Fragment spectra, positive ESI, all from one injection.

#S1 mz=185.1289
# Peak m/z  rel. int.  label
111.044  100  C6H7O2+ (C3H10N2 lost)
149.060  52
137.060  50
140.108  32  C8H14NO+ (CH3NO lost)
123.045  30
185.129  26  precursor
103.095  26
107.086  25  C8H11+ (CH6N2O2 lost)
121.065  25  C8H9O+ (CH8N2O lost)
102.091  24  C5H12NO+ (C4H5NO lost)
167.053  23
168.102  23  C9H14NO2+ (NH3 lost)
125.096  22  C8H13O+ (CH4N2O lost)
93.070  19  C7H9+ (C2H8N2O2 lost)
Best ion formula, uncertain: C9H17N2O2+. Estimated probability 0.89. Elutes at 8.5 min.

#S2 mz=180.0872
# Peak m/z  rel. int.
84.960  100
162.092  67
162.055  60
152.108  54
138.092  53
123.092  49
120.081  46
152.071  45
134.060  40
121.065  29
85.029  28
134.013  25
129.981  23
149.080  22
No formula scored well. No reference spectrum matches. Elutes at 8.5 min.

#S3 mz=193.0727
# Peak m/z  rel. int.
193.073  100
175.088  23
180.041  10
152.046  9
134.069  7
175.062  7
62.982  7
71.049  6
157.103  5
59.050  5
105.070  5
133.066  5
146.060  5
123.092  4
Best ion formula, uncertain: C8H9N4O2+. Elutes at 8.6 min.

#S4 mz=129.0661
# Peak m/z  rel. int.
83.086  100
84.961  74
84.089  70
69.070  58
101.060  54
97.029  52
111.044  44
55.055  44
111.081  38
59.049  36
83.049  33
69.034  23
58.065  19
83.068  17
Composition C5H9N2O2+; not identified further. Elutes at 8.6 min.

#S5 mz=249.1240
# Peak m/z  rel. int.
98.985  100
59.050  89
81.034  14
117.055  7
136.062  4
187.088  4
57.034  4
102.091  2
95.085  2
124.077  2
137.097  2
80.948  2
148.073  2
Fragments with one fitting formula: 117.055 C5H9O3+, 81.034 C5H5O+, 59.050 C3H7O+. No formula scored well. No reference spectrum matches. Elutes at 8.6 min.

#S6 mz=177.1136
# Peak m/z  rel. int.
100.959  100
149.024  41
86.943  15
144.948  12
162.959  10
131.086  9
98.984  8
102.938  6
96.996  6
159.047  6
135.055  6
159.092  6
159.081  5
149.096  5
Fragments with one fitting formula: 131.086 C10H11+. No formula scored well. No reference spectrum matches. Elutes at 8.5 min.

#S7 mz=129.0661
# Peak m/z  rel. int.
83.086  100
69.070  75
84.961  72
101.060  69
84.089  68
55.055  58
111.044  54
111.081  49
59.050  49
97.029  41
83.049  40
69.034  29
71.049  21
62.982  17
Composition C5H9N2O2+; not identified further. Elutes at 8.5 min.

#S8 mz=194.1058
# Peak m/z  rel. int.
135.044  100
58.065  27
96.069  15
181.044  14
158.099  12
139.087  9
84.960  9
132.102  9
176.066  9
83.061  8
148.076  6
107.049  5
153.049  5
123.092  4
Fragments with one fitting formula: 139.087 C7H11N2O+, 83.061 C4H7N2+, 58.065 C3H8N+. No formula scored well. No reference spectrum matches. Elutes at 8.5 min.

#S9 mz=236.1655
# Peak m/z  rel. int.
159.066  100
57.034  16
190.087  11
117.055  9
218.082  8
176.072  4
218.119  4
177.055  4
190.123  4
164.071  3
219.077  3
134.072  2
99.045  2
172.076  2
Fragments with one fitting formula: 57.034 C3H5O+. No formula scored well. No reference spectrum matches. Elutes at 8.5 min.

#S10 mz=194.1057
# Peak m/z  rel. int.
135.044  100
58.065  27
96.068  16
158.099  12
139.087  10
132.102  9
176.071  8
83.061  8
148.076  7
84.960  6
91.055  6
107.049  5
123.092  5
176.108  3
Fragments with one fitting formula: 139.087 C7H11N2O+, 83.061 C4H7N2+, 58.065 C3H8N+. No formula scored well. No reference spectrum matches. Elutes at 8.6 min.

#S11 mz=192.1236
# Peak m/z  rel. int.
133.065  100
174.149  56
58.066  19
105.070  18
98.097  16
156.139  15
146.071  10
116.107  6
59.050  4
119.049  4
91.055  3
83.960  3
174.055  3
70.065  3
Best ion formula, uncertain: C8H18NO4+. This spectrum alone may not be enough to confirm it. Elutes at 8.5 min.

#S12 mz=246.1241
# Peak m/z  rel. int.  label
114.092  100  C6H12NO+
228.124  38
186.114  11
96.081  8  C6H10N+
85.065  7  C5H9O+
84.081  7  C5H10N+
70.065  4  C4H8N+
215.057  4
200.071  4
168.103  3
85.029  3
156.102  3
130.066  2
228.067  2
[M+H]+ of C13H15N3O2; best candidate, uncertain: 4-Acetamidoantipyrine, CC(=O)Nc1c(C)n(C)n(-c2ccccc2)c1=O. This spectrum alone may not be enough to confirm it. Estimated probability 0.56. Elutes at 8.6 min.
Ranked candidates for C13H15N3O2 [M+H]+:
4-Acetamidoantipyrine, CC(=O)Nc1c(C)n(C)n(-c2ccccc2)c1=O (56%)
not listed (44%)

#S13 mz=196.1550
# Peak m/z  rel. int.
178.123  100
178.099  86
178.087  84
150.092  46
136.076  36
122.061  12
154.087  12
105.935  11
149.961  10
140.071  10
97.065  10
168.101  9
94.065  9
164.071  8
No formula scored well. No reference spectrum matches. Elutes at 8.5 min.

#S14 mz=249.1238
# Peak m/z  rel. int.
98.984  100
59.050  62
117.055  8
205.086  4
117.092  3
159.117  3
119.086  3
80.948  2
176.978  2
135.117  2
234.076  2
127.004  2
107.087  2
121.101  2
Fragments with one fitting formula: 117.055 C5H9O3+, 59.050 C3H7O+. No formula scored well. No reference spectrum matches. Elutes at 8.5 min.

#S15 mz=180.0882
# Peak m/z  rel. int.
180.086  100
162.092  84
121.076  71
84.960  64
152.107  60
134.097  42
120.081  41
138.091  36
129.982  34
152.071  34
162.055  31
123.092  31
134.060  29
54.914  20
Best ion formula, uncertain: C7H10N5O+. This spectrum alone may not be enough to confirm it. Elutes at 8.6 min.

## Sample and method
Instrument: Q Exactive
Preparation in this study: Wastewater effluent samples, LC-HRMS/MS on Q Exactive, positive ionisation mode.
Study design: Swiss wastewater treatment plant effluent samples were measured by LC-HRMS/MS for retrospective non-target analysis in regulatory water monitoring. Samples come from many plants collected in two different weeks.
Material: wastewater effluent
Method: positive mode LC-MS/MS Q Exactive
Project: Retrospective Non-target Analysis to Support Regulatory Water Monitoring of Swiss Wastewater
